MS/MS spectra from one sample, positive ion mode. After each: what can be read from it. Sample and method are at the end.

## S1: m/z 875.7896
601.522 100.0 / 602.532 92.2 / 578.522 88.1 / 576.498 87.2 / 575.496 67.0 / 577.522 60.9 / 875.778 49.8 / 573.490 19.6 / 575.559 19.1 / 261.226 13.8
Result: Ion formula C55H104NO6+; adduct and structure open. What was isolated is the M+1 isotope of that ion. Elutes at 10.7 min.

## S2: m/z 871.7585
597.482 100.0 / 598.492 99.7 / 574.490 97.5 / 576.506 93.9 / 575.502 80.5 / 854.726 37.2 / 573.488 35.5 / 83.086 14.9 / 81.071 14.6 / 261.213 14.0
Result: Ion formula C55H100NO6+; adduct and structure open. What was isolated is the M+1 isotope of that ion. Elutes at 9.9 min.

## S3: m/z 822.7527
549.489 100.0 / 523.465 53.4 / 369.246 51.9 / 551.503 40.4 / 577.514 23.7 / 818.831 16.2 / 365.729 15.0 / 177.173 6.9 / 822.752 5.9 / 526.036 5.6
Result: Best ion formula, uncertain: C51H100NO6+. A better scan would help confirm this. Elutes at 10.6 min.

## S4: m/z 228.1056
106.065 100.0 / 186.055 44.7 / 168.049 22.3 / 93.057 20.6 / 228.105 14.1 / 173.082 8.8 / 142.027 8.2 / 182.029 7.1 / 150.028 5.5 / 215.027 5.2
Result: C11H18NO2S+; most likely C11H17NO2S as [M+H]+. No structure assigned. A better scan would help confirm this. Elutes at 11.3 min.
Peak assignments: 93.057 C6H7N+• | 106.065 C7H8N+ | 228.105 C11H18NO2S+ precursor

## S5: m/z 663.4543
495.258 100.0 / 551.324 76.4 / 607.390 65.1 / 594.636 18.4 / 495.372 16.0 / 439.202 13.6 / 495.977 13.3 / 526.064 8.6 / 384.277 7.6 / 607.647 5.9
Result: Ion formula C42H64O4P+; adduct and structure open. A better scan would help confirm this. Elutes at 10.8 min.

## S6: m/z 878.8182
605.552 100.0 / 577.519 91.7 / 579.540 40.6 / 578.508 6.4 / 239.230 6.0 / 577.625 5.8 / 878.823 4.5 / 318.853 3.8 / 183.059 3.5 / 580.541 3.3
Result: Best ion formula, uncertain: C55H108NO6+. The call may need more than this one scan. Elutes at 11.4 min.

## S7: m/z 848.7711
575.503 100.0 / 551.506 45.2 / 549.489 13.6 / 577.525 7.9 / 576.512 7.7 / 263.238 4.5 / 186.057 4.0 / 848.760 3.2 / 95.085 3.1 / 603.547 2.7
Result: Ion formula C53H102NO6+; adduct and structure open. A better scan would help confirm this. Elutes at 10.6 min.

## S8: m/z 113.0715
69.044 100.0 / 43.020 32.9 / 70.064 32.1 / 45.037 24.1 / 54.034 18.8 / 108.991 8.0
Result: Best ion formula, uncertain: C5H9N2O+. A better scan would help confirm this. Elutes at 10.5 min.
Ranked candidates for C5H8N2O [M+H]+: OCCn1ccnc1, p=0.14 | something else, p=0.86
Peak assignments: 54.034 C3H4N+ loss of C2H5NO | 69.044 C3H5N2+ loss of C2H4O | 70.064 C4H8N+ loss of HNCO

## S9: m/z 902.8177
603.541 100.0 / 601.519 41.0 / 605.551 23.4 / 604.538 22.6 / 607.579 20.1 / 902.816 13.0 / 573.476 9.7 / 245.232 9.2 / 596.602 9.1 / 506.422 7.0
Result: Ion formula C57H108NO6+; adduct and structure open. Elutes at 11.1 min.

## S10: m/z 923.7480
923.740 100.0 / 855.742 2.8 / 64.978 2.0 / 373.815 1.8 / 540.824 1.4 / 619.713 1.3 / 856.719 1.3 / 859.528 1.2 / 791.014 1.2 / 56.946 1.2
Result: Best ion formula, uncertain: C57H104KO6+. This ion alone may not settle the call. Elutes at 11.0 min.

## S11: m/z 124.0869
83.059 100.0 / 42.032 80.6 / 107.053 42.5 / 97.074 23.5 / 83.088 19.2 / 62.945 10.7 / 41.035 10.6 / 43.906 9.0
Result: Best ion formula, uncertain: C6H10N3+. A better scan would help confirm this. Some main peaks are unassigned, so the spectrum may be mixed. Elutes at 10.0 min.

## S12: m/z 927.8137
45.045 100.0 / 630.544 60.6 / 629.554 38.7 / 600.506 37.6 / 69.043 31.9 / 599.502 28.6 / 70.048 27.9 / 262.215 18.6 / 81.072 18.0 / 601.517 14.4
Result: Best ion formula, uncertain: C58H107N2O6+. This ion alone may not settle the call. Elutes at 10.7 min.
Peak assignments: 262.215 C17H28NO+ | 599.502 C39H67O4+ | 601.517 C39H69O4+ | 630.544 C40H72NO4+

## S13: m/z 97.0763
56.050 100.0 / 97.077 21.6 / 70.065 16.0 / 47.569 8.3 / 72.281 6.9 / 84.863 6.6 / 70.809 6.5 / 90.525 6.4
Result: Ion formula C5H9N2+; adduct and structure open. Elutes at 9.9 min.
Peak assignments: 56.050 C3H6N+ loss of C2H3N | 70.065 C4H8N+ loss of HCN

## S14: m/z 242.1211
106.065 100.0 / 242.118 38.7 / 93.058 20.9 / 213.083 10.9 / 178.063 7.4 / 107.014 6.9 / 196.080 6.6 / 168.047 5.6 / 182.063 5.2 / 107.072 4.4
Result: C12H20NO2S+; most likely C12H19NO2S as [M+H]+. No structure assigned. A better scan would help confirm this. Elutes at 10.1 min.
Peak assignments: 106.065 C7H8N+ | 168.047 C8H10NOS+ loss of C4H10O | 182.063 C9H12NOS+ loss of C3H8O | 242.118 C12H20NO2S+ precursor

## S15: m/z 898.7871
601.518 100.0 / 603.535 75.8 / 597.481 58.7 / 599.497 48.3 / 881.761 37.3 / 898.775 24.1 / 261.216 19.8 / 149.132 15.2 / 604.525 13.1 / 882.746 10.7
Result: Best ion formula, uncertain: C57H104NO6+. Elutes at 10.4 min.

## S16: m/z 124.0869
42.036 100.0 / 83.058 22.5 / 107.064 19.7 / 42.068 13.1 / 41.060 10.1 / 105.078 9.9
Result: Best ion formula, uncertain: C6H10N3+. A better scan would help confirm this. Some main peaks are unassigned, so the spectrum may be mixed. Elutes at 11.1 min.

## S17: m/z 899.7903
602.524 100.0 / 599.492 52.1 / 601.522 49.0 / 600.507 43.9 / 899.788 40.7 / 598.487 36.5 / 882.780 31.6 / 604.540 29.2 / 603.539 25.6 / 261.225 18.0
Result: Ion formula C57H104NO6+; adduct and structure open. What was isolated is the M+1 isotope of that ion. Elutes at 10.4 min.

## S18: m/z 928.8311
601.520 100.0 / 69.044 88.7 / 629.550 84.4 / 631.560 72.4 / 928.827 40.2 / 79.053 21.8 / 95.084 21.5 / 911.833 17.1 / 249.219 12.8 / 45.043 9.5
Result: Ion formula C59H110NO6+; adduct and structure open. A better scan would help confirm this. Elutes at 11.1 min.

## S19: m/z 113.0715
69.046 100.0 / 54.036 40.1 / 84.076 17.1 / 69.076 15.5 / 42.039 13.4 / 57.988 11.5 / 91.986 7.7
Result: Best ion formula, uncertain: C5H9N2O+. A better scan would help confirm this. Elutes at 11.4 min.

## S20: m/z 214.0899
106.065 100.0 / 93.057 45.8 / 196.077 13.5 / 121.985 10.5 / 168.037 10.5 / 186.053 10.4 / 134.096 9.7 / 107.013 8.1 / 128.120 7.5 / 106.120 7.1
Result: Best ion formula, uncertain: C10H16NO2S+. The call may need more than this one scan. Elutes at 10.5 min.
Ranked candidates for C10H15NO2S [M+H]+: N-phenyl-N-propylmethanesulfonamide, CCCN(c1ccccc1)S(C)(=O)=O, p=0.12 | something else, p=0.88
Peak assignments: 93.057 C6H7N+• | 106.065 C7H8N+ | 134.096 C9H12N+ loss of CH4O2S

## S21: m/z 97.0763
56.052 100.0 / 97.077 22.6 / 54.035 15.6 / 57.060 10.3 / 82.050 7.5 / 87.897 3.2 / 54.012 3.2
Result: Ion formula C5H9N2+; adduct and structure open. A better scan would help confirm this. Some main peaks are unassigned, so the spectrum may be mixed. Elutes at 11.5 min.

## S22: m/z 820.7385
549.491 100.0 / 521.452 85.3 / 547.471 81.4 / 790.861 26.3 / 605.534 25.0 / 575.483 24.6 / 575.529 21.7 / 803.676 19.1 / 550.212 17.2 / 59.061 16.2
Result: Ion formula C51H98NO6+; adduct and structure open. A better scan would help confirm this. Elutes at 10.2 min.

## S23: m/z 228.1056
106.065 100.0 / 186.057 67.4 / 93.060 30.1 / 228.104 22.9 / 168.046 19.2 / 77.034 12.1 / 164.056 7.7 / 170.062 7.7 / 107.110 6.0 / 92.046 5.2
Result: Best ion formula, uncertain: C11H18NO2S+. The call may need more than this one scan. Elutes at 10.3 min.
Peak assignments: 106.065 C7H8N+ | 168.046 C8H10NOS+ loss of C3H8O | 186.057 C8H12NO2S+ loss of C3H6 | 228.104 C11H18NO2S+ precursor

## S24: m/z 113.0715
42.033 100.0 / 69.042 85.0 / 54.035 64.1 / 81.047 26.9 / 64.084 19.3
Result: Best ion formula, uncertain: C5H9N2O+. A better scan would help confirm this. Elutes at 10.9 min.

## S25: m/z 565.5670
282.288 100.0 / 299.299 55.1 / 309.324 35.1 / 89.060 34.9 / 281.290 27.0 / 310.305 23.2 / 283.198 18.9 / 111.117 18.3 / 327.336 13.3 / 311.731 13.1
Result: Best ion formula, uncertain: C36H73N2O2+. The call may need more than this one scan. Some main peaks are unassigned, so the spectrum may be mixed. Elutes at 10.1 min.

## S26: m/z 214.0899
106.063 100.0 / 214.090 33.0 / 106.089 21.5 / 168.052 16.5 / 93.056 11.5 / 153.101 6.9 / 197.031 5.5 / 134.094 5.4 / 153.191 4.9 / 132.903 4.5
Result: Best ion formula, uncertain: C10H16NO2S+. A better scan would help confirm this. Some main peaks are unassigned, so the spectrum may be mixed. Elutes at 10.8 min.

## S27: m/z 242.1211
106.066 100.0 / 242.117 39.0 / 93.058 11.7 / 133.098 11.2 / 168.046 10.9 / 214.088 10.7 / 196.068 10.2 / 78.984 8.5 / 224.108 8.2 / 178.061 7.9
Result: Ion formula C12H20NO2S+; adduct and structure open. A better scan would help confirm this. Elutes at 11.0 min.

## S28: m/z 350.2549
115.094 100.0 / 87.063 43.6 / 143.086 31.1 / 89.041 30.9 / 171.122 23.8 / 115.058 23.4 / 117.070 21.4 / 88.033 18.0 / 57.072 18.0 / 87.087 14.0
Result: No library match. No formula scored well. Small ions: 117.070 C9H9+. Elutes at 10.4 min.

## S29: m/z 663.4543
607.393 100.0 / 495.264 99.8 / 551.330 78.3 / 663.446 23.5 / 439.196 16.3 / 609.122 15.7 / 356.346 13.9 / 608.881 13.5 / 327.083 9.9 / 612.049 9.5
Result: Best ion formula, uncertain: C42H64O4P+. A better scan would help confirm this. Elutes at 11.3 min.

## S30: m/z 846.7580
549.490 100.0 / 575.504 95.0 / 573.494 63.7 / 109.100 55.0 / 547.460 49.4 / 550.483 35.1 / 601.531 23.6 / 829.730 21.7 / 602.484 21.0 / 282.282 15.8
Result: Best ion formula, uncertain: C53H100NO6+. A better scan would help confirm this. Elutes at 10.2 min.

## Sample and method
Species: Mus musculus
Method: Q-TOF positive mode, MS/MS, CSH column
Dataset: Metabolomics Workbench ST000321 - GNPS - Effects of LGG on current drinkers gut metabolism
